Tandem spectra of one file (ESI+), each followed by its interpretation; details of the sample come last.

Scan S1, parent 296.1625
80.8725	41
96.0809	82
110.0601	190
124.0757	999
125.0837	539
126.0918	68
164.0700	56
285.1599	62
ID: Low-mass fragments fit 124.0757 C7H10NO+, 110.0601 C6H8NO+, 96.0809 C6H10N+. Ranked ion formulas (unconfirmed): C12H27NO5P+ (score 0.16, explains 80%). Elutes at 3.9 min.

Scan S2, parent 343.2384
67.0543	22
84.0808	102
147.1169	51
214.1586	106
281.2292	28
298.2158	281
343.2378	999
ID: Ion formula probably C21H31N2O2+. Another ion of the same compound would help confirm this. Elutes at 4.1 min.

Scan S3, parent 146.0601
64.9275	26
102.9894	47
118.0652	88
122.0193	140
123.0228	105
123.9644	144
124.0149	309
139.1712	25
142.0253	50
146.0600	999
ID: Mass differences fit CO to 118.0652. Ion formula probably C9H8NO+. Elutes at 4.2 min.

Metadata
Source given for the study: environmental samples
Instrument: Q Exactive
Preparation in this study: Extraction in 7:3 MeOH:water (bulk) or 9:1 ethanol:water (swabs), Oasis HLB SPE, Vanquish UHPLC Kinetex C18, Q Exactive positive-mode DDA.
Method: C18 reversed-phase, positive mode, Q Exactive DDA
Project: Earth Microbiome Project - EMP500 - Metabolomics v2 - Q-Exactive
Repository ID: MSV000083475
